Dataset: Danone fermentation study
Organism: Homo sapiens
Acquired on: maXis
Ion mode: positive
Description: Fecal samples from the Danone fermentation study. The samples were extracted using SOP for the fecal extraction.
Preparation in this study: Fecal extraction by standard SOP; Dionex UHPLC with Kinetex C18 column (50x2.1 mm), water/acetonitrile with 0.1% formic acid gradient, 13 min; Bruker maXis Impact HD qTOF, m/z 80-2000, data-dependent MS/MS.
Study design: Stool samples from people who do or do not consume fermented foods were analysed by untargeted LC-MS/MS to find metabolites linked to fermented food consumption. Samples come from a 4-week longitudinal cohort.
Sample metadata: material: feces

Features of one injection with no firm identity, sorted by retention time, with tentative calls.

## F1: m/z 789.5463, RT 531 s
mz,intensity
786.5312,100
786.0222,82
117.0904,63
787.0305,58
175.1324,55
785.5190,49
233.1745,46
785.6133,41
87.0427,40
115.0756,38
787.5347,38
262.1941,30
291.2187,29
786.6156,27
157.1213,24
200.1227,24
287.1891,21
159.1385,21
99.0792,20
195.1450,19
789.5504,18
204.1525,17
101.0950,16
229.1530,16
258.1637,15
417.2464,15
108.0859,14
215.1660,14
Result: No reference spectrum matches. No confident formula. Small ions: 159.1385 C9H19O2+, 115.0756 C6H11O2+.

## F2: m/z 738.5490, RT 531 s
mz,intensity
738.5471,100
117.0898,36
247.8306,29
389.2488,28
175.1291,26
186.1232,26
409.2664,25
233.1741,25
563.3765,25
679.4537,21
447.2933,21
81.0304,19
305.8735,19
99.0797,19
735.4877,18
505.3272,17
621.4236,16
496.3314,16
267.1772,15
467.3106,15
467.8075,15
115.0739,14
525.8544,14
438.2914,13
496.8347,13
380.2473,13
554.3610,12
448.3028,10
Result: Ion formula probably C40H77NNaO9+. This ion alone may not settle the call.

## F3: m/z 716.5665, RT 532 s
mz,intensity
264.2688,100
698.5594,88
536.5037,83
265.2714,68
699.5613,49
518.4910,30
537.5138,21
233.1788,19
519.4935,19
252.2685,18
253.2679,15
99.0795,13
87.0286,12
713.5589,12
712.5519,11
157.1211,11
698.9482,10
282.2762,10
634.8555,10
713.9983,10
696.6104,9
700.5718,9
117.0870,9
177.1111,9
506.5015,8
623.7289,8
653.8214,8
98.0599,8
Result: C40H78NO9+; most likely C40H77NO9 as [M+H]+. No structure assigned. Class: Sphingolipids. Confidence 0.94.
Peaks: 698.5594 C40H76NO8+ loss of H2O; 536.5037 C34H66NO3+; 519.4935 C38H63+; 518.4910 C34H64NO2+; 264.2688 C18H34N+; 252.2685 C17H34N+; 157.1211 C9H17O2+; 99.0795 C6H11O+; 98.0599 C5H8NO+

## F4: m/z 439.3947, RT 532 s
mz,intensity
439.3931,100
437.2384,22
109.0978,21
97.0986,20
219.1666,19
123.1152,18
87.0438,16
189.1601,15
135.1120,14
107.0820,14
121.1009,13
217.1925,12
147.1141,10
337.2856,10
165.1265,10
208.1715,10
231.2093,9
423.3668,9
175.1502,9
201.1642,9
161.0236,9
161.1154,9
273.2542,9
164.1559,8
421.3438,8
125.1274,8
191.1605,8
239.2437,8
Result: The ion is C31H51O+. A better scan would help confirm this.

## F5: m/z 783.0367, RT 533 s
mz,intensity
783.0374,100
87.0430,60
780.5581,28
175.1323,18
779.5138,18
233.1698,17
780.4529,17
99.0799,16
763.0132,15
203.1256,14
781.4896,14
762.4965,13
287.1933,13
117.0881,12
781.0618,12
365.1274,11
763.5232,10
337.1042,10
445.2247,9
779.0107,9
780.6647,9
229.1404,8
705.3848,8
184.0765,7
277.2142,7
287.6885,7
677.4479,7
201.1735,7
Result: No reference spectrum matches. No confident formula. Small ions: 87.0430 C4H7O2+.

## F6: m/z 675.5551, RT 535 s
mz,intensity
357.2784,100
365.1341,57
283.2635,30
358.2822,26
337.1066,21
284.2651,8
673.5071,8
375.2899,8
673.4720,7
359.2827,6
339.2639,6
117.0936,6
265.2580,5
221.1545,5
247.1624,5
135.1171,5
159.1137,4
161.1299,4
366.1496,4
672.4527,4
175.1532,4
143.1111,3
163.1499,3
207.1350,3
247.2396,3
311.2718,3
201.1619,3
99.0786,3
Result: Ion formula probably C42H75O6+. Confidence 0.68.
Peaks: 375.2899 C24H39O3+; 357.2784 C24H37O2+; 283.2635 C18H35O2+; 221.1545 C14H21O2+; 135.1171 C10H15+
Possible structures for C42H74O6 [M+H]+ (probability): CCCCCCC(O)CCCCCCCCCCC(=O)OC1CCC2(C)C(CCC3C2CC(O)C2(C)C(C(C)CCC(=O)O)CCC32)C1 (in silico): 7%; CCCCCCC(O)CCCCCCCCCCC(=O)OC1CCC2(C)C(C1)CC(O)C1C2CCC2(C)C(C(C)CCC(=O)O)CCC12 (in silico): 4%; other: 89%

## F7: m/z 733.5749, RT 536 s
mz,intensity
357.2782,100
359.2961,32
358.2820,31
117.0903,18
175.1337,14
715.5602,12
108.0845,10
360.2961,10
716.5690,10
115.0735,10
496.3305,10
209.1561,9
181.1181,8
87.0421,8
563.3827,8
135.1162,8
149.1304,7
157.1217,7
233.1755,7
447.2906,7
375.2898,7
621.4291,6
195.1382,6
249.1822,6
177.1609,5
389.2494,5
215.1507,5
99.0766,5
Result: C48H77O5+; most likely C48H76O5 as [M+H]+. No structure assigned. Class: Steroids and steroid derivatives. Confidence 0.74.
Peaks: 716.5690 C48H76O4+•; 447.2906 C30H39O3+; 375.2898 C24H39O3+; 357.2782 C24H37O2+; 233.1755 C12H25O4+; 195.1382 C12H19O2+; 157.1217 C9H17O2+; 135.1162 C10H15+; 117.0903 C6H13O2+
Possible structures for C48H76O5 [M+H]+ (probability): CCC=CCC=CCC=CCC=CCC=CCCCCCCCC(=O)OC1CCC2(C)C(CCC3C2CC(O)C2(C)C(C(C)CCC(=O)O)CCC32)C1: 12%; other: 88%

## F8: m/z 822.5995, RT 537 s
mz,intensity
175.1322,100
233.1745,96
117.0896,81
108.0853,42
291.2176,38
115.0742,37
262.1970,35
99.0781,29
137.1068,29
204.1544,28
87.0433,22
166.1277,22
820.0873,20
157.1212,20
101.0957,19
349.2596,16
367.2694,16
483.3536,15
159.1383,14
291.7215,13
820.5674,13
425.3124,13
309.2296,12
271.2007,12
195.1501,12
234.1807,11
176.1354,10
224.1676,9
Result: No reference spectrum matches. No confident formula. Small ions: 159.1383 C9H19O2+, 137.1068 C8H13N2+, 87.0433 C4H7O2+.

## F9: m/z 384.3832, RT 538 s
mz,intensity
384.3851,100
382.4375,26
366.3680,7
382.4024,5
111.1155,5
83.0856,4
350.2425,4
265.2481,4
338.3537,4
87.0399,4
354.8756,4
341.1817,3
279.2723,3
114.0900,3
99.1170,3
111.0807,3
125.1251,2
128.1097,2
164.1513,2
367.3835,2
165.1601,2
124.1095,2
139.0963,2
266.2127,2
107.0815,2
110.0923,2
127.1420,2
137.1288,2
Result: Ion formula probably C24H50NO2+.

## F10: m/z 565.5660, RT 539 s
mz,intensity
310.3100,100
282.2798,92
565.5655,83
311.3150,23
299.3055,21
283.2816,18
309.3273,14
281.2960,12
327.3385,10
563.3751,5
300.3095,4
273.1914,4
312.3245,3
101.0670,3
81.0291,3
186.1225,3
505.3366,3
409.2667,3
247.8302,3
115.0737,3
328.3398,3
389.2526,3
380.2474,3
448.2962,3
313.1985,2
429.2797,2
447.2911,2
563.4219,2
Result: Likely N-[2-(hexadecanoylamino)ethyl]octadecanamide, CCCCCCCCCCCCCCCCCC(=O)NCCNC(=O)CCCCCCCCCCCCCCC or a close isomer (C36H72N2O2, [M+H]+). Confidence 0.72.
Peaks: 565.5655 C36H73N2O2+ (precursor); 310.3100 C20H40NO+; 309.3273 C20H41N2+; 299.3055 C18H39N2O+; 282.2798 C18H36NO+; 281.2960 C18H37N2+
Possible structures for C36H72N2O2 [M+H]+ (probability): N-[2-(hexadecanoylamino)ethyl]octadecanamide, CCCCCCCCCCCCCCCCCC(=O)NCCNC(=O)CCCCCCCCCCCCCCC: 72%; other: 28%

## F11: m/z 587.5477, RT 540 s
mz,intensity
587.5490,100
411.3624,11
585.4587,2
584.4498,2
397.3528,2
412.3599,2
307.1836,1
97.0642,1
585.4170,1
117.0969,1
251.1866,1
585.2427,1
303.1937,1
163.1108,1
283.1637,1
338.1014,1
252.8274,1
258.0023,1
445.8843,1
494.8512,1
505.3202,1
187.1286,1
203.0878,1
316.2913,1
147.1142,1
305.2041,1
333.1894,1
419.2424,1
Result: The ion is C36H72N2NaO2+. This ion alone may not settle the call.

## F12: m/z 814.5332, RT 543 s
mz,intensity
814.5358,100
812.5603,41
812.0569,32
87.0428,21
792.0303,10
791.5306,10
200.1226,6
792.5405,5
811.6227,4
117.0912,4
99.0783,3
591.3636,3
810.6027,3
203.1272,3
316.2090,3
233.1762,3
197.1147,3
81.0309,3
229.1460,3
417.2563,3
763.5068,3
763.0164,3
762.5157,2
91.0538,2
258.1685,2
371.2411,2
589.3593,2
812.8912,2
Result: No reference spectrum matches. No confident formula. Small ions: 117.0912 C6H13O2+, 91.0538 C7H7+.

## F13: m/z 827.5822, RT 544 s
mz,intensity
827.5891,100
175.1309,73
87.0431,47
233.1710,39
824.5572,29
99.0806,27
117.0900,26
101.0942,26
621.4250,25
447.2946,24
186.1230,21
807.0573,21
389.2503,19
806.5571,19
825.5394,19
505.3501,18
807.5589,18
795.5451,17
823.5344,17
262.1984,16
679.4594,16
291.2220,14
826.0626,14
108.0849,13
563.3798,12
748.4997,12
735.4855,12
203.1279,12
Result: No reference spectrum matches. No confident formula. Small ions: 99.0806 C6H11O+, 87.0431 C4H7O2+.

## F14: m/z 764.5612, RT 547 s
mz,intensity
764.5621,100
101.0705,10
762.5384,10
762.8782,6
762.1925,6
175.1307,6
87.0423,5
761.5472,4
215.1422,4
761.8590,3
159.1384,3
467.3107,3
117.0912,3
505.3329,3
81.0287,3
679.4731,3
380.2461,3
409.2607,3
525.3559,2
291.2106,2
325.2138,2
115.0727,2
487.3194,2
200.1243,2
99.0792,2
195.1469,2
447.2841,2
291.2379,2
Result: The ion is C42H79NNaO9+. This ion alone may not settle the call.

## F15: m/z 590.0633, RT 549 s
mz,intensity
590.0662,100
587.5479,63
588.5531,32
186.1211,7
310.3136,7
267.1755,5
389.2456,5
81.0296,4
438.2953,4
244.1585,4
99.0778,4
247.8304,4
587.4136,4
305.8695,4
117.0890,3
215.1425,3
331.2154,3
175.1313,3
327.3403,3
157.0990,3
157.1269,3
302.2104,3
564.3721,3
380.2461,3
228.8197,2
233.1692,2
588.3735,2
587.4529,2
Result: Reads as inorganic or metal-containing ion. Confidence 0.80.

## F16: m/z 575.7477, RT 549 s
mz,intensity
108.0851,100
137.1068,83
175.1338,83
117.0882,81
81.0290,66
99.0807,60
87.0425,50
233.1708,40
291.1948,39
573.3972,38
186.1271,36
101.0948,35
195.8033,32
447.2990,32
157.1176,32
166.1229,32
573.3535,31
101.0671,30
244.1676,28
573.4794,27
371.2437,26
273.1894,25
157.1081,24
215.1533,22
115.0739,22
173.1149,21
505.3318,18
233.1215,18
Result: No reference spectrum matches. No confident formula. Small ions: 166.1229 C10H16NO+, 157.1081 C6H13N4O+, 137.1068 C8H13N2+, 99.0807 C6H11O+.

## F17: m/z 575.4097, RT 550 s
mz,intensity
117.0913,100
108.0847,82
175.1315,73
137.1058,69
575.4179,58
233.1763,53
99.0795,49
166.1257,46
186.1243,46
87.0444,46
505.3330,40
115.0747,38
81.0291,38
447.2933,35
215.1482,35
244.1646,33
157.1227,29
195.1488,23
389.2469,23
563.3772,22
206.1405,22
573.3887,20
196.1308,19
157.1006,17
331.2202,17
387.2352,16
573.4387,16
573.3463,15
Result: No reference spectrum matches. No confident formula. Small ions: 157.1227 C9H17O2+, 157.1006 C12H13+, 117.0913 C6H13O2+, 87.0444 C4H7O2+.

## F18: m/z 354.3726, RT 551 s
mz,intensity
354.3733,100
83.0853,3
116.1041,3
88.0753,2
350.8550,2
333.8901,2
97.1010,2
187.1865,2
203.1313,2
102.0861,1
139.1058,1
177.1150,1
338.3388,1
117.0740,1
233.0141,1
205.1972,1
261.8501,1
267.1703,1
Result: Ion formula probably C23H48NO+. A better scan would help confirm this.

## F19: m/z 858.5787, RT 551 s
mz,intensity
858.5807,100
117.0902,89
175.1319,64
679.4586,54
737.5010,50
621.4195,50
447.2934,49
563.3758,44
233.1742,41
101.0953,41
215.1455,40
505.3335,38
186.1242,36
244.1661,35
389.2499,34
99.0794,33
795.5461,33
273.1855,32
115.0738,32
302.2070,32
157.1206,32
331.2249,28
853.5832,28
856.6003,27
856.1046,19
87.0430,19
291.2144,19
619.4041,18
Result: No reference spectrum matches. No confident formula. Small ions: 87.0430 C4H7O2+.
